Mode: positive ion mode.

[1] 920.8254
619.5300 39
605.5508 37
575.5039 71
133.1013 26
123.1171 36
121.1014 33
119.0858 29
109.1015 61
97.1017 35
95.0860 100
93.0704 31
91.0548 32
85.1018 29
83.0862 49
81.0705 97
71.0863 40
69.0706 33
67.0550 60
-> Tentative composition C57H110NO7+. The spectrum may be mixed. tR 19.2 min. CE 27.5.
Assigned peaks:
  575.5039 = C37H67O4+
  133.1013 = C10H13+
  119.0858 = C9H11+
  109.1015 = C8H13+
  97.1017 = C7H13+
  95.0860 = C7H11+
  93.0704 = C7H9+
  91.0548 = C7H7+
  85.1018 = C6H13+
  83.0862 = C6H11+
  81.0705 = C6H9+
  71.0863 = C5H11+
  69.0706 = C5H9+
  67.0550 = C5H7+

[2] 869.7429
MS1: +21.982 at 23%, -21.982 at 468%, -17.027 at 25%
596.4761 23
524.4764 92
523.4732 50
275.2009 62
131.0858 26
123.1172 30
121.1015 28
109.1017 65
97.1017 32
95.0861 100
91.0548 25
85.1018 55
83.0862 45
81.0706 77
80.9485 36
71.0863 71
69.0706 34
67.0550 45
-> Tentative composition C55H98NO6+. tR 19.2 min. CE 27.5.

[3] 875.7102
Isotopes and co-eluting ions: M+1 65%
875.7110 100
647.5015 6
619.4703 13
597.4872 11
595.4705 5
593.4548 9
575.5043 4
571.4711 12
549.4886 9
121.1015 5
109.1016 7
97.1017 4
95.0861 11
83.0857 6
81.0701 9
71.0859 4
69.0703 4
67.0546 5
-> Ion C55H96NaO6+, likely [M+Na]+ of C55H96O6; structure open. Likely class: Glycerolipids. This scan alone may not settle the call. Confidence 0.86. tR 19.2 min. CE 27.5.
Assigned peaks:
  875.7110 = precursor
  619.4703 = C39H64NaO4+
  597.4872 = C37H66NaO4+
  595.4705 = C37H64NaO4+
  593.4548 = C37H62NaO4+
  571.4711 = C35H64NaO4+
  109.1016 = C8H13+
  97.1017 = C7H13+
  95.0861 = C7H11+
  83.0857 = C6H11+
  81.0701 = C6H9+
  71.0859 = C5H11+
  69.0703 = C5H9+
  67.0546 = C5H7+

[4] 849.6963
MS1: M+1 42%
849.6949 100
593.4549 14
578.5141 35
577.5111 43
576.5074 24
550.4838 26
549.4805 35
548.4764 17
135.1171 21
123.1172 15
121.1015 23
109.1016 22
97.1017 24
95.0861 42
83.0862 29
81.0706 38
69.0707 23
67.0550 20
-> Composition C53H94NaO6+; not identified further. Likely class: Glycerolipids. This scan alone may not settle the call. Confidence 0.91. tR 19.2 min. CE 27.5.
Assigned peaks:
  849.6949 = precursor
  593.4549 = C37H62NaO4+
  109.1016 = C8H13+
  97.1017 = C7H13+
  95.0861 = C7H11+
  83.0862 = C6H11+
  81.0706 = C6H9+
  69.0707 = C5H9+
  67.0550 = C5H7+

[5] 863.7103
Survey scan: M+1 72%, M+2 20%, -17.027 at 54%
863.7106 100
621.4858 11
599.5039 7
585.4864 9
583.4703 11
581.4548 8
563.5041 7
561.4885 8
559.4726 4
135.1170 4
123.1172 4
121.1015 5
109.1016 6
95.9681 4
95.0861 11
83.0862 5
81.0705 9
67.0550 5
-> Composition C54H96NaO6+; not identified further. Likely class: Glycerolipids. Confidence 0.95. tR 19.3 min. CE 27.5.
Assigned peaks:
  863.7106 = precursor
  585.4864 = C36H66NaO4+
  583.4703 = C36H64NaO4+
  581.4548 = C36H62NaO4+
  109.1016 = C8H13+
  95.0861 = C7H11+
  83.0862 = C6H11+
  81.0705 = C6H9+
  67.0550 = C5H7+

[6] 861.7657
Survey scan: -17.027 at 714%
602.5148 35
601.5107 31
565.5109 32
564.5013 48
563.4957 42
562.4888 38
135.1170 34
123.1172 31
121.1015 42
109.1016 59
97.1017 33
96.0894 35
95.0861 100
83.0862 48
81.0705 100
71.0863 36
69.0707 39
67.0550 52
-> Tentative composition C53H101N2O6+. This ion alone may not settle the call. Confidence 0.64. tR 19.3 min. CE 27.5.
Assigned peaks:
  601.5107 = C38H67NO4+•
  564.5013 = C35H66NO4+
  109.1016 = C8H13+
  97.1017 = C7H13+
  95.0861 = C7H11+
  83.0862 = C6H11+
  81.0705 = C6H9+
  71.0863 = C5H11+
  69.0707 = C5H9+
  67.0550 = C5H7+

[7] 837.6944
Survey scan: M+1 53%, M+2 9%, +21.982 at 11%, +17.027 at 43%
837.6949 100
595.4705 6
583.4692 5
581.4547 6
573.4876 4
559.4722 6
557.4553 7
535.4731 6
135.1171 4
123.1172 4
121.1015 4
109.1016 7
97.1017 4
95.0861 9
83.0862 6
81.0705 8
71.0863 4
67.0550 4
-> Ion C52H94NaO6+, likely [M+Na]+ of C52H94O6; structure open. This scan alone may not settle the call. Confidence 0.80. tR 19.3 min. CE 27.5.
Assigned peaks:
  837.6949 = precursor
  595.4705 = C37H64NaO4+
  581.4547 = C36H62NaO4+
  573.4876 = C35H66NaO4+
  559.4722 = C34H64NaO4+
  557.4553 = C34H62NaO4+
  109.1016 = C8H13+
  97.1017 = C7H13+
  95.0861 = C7H11+
  83.0862 = C6H11+
  81.0705 = C6H9+
  71.0863 = C5H11+
  67.0550 = C5H7+

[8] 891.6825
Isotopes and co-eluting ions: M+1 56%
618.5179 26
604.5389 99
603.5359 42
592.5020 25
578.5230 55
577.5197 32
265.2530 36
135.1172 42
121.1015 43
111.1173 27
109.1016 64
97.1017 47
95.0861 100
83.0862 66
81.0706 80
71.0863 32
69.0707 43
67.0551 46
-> Tentative composition C55H96KO6+. tR 19.3 min. CE 27.5.
Assigned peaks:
  618.5179 = C41H71KO+•
  604.5389 = C41H73K+•
  603.5359 = C39H71O4+
  592.5020 = C39H69KO+•
  578.5230 = C39H71K+•
  577.5197 = C37H69O4+
  265.2530 = C18H33O+
  111.1173 = C8H15+
  109.1016 = C8H13+
  97.1017 = C7H13+
  95.0861 = C7H11+
  83.0862 = C6H11+
  81.0706 = C6H9+
  71.0863 = C5H11+
  69.0707 = C5H9+
  67.0551 = C5H7+

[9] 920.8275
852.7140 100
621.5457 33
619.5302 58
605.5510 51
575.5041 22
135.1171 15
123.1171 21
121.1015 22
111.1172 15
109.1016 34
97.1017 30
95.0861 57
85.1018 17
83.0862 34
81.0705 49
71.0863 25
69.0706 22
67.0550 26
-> Tentative composition C57H110NO7+. Likely class: Glycerolipids. Confidence 0.88. The spectrum may be mixed. tR 19.3 min. CE 27.5.
Assigned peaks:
  619.5302 = C39H71O5+
  605.5510 = C39H73O4+
  575.5041 = C37H67O4+
  111.1172 = C8H15+
  109.1016 = C8H13+
  97.1017 = C7H13+
  95.0861 = C7H11+
  85.1018 = C6H13+
  83.0862 = C6H11+
  81.0705 = C6H9+
  71.0863 = C5H11+
  69.0706 = C5H9+
  67.0550 = C5H7+

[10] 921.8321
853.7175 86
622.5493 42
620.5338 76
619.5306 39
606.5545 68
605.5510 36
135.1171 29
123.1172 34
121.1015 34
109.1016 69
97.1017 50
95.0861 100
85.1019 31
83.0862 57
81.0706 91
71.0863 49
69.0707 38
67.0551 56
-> Tentative composition C57H110NO7+. The spectrum may be mixed. tR 19.3 min. CE 27.5.

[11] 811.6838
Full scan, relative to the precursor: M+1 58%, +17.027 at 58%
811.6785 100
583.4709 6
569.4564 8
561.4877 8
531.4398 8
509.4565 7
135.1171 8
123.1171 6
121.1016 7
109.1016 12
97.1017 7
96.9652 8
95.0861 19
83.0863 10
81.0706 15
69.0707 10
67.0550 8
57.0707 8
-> Low-mass fragments fit 109.1016 C8H13+, 97.1017 C7H13+, 95.0861 C7H11+, 83.0863 C6H11+, 81.0706 C6H9+, 69.0707 C5H9+, 67.0550 C5H7+, 57.0707 C4H9+. tR 19.3 min. CE 27.5.

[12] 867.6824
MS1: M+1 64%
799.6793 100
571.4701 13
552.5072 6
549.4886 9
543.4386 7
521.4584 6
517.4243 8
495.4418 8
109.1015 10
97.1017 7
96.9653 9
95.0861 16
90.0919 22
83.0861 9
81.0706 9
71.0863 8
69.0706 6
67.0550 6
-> Tentative composition C53H96KO6+. This ion alone may not settle the call. tR 19.5 min. CE 27.5.

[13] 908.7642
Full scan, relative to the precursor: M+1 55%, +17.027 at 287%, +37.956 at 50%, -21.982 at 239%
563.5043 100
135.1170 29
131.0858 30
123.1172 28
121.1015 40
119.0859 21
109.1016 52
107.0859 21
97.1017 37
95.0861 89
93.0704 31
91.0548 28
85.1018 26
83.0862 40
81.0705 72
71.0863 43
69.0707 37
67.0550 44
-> Low-mass fragments fit 131.0858 C10H11+, 119.0859 C9H11+, 109.1016 C8H13+, 107.0859 C8H11+, 97.1017 C7H13+, 95.0861 C7H11+, 93.0704 C7H9+, 91.0548 C7H7+, 85.1018 C6H13+, 83.0862 C6H11+, 81.0705 C6H9+, 71.0863 C5H11+, 69.0707 C5H9+, 67.0550 C5H7+. tR 19.5 min. CE 27.5.

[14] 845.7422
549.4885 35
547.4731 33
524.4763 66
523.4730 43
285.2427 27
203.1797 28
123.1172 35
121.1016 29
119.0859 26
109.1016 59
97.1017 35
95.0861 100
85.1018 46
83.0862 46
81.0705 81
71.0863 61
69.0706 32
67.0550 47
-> Tentative composition C53H98NO6+. tR 19.5 min. CE 27.5.

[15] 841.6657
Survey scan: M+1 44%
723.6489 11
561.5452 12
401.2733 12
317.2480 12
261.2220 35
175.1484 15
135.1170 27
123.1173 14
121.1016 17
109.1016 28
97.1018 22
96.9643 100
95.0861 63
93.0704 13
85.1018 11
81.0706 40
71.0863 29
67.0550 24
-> Composition C51H94KO6+; not identified further. Likely class: Glycerolipids. This ion alone may not settle the call. Confidence 0.95. tR 19.5 min. CE 27.5.
Assigned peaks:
  317.2480 = C21H33O2+
  261.2220 = C18H29O+
  175.1484 = C13H19+
  109.1016 = C8H13+
  97.1018 = C7H13+
  95.0861 = C7H11+
  93.0704 = C7H9+
  85.1018 = C6H13+
  81.0706 = C6H9+
  71.0863 = C5H11+
  67.0550 = C5H7+

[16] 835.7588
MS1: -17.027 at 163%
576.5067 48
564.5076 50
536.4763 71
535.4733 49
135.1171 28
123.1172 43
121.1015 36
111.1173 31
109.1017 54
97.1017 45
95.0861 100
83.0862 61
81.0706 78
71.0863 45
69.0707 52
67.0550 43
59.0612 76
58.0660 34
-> Composition C52H100NO6+; not identified further. Likely class: Glycerolipids. The selected precursor is its M+1 isotope peak. Confidence 0.96. tR 19.5 min. CE 27.5.

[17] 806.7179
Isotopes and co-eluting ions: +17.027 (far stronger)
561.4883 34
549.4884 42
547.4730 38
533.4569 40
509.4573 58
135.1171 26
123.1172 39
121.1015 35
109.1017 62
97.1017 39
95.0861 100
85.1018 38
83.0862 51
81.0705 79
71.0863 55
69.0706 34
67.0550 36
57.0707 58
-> Low-mass fragments fit 109.1017 C8H13+, 97.1017 C7H13+, 95.0861 C7H11+, 85.1018 C6H13+, 83.0862 C6H11+, 81.0705 C6H9+, 71.0863 C5H11+, 69.0706 C5H9+, 67.0550 C5H7+, 57.0707 C4H9+. tR 19.5 min. CE 27.5.

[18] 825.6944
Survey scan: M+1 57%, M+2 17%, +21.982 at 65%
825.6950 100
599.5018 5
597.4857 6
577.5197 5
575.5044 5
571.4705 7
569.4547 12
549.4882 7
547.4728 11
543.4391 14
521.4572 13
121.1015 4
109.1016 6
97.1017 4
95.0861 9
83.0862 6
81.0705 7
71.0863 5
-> Ion C51H94NaO6+, likely [M+Na]+ of C51H94O6; structure open. Likely class: Glycerolipids. Confidence 0.81. tR 19.6 min. CE 27.5.
Assigned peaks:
  825.6950 = precursor
  599.5018 = C37H68NaO4+
  571.4705 = C35H64NaO4+
  569.4547 = C35H62NaO4+
  543.4391 = C33H60NaO4+
  109.1016 = C8H13+
  97.1017 = C7H13+
  95.0861 = C7H11+
  83.0862 = C6H11+
  81.0705 = C6H9+
  71.0863 = C5H11+

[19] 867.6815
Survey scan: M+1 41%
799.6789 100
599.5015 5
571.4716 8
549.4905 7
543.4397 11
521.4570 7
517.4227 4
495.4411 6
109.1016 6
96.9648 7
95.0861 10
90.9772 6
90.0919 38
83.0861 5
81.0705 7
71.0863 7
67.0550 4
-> Low-mass fragments fit 109.1016 C8H13+, 95.0861 C7H11+, 90.0919 C4H12NO+, 83.0861 C6H11+, 81.0705 C6H9+, 71.0863 C5H11+. tR 19.6 min. CE 27.5.

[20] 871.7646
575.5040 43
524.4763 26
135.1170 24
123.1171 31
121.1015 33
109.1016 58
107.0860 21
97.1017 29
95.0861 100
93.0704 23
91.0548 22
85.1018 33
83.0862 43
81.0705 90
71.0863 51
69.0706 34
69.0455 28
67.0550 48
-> Low-mass fragments fit 109.1016 C8H13+, 107.0860 C8H11+, 97.1017 C7H13+, 95.0861 C7H11+, 93.0704 C7H9+, 91.0548 C7H7+, 85.1018 C6H13+, 83.0862 C6H11+, 81.0705 C6H9+, 71.0863 C5H11+, 69.0706 C5H9+, 69.0455 C3H5N2+, 67.0550 C5H7+. tR 19.6 min. CE 27.5.

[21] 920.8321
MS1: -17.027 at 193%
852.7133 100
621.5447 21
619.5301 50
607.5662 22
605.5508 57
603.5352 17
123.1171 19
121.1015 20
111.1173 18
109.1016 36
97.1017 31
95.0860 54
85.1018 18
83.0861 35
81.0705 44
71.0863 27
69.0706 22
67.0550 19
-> Tentative composition C57H110NO7+. Likely class: Glycerolipids. Confidence 0.88. tR 19.7 min. CE 27.5.
Assigned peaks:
  111.1173 = C8H15+
  109.1016 = C8H13+
  97.1017 = C7H13+
  95.0860 = C7H11+
  85.1018 = C6H13+
  83.0861 = C6H11+
  81.0705 = C6H9+
  71.0863 = C5H11+
  69.0706 = C5H9+
  67.0550 = C5H7+

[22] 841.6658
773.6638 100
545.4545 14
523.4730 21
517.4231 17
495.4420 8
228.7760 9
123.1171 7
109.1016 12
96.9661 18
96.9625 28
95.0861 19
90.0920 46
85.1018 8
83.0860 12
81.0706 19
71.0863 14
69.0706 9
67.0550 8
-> Composition C51H94KO6+; not identified further. This ion alone may not settle the call. tR 19.7 min. CE 27.5.

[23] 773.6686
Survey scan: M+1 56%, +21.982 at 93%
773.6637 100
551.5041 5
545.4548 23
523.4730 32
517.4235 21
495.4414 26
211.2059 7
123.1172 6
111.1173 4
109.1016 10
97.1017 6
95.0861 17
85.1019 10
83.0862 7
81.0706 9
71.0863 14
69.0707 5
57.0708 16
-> Low-mass fragments fit 111.1173 C8H15+, 109.1016 C8H13+, 97.1017 C7H13+, 95.0861 C7H11+, 85.1019 C6H13+, 83.0862 C6H11+, 81.0706 C6H9+, 71.0863 C5H11+, 69.0707 C5H9+, 57.0708 C4H9+. tR 19.7 min. CE 27.5.

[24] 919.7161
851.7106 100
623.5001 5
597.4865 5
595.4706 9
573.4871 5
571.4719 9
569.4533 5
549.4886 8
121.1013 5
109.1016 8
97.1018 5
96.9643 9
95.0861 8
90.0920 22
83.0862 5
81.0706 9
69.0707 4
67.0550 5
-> Composition C57H100KO6+; not identified further. This ion alone may not settle the call. tR 19.7 min. CE 27.5.

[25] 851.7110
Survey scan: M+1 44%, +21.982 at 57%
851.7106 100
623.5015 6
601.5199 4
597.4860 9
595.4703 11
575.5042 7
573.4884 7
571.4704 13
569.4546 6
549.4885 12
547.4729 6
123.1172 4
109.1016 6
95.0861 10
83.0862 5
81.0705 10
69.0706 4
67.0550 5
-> Tentative composition C53H96NaO6+. tR 19.7 min. CE 27.5.
Assigned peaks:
  851.7106 = precursor
  623.5015 = C39H68NaO4+
  597.4860 = C37H66NaO4+
  595.4703 = C37H64NaO4+
  571.4704 = C35H64NaO4+
  569.4546 = C35H62NaO4+
  109.1016 = C8H13+
  95.0861 = C7H11+
  83.0862 = C6H11+
  81.0705 = C6H9+
  69.0706 = C5H9+
  67.0550 = C5H7+

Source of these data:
Organism or sample type: Homo sapiens
Mass spectrometer: Thermo Q Exactive Orbitrap
Study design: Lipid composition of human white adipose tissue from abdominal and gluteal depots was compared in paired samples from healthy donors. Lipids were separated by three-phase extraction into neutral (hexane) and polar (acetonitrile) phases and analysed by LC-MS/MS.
Extract: hexane phase (neutral lipids)
Material: adipose tissue
Clinical group: healthy
Sample: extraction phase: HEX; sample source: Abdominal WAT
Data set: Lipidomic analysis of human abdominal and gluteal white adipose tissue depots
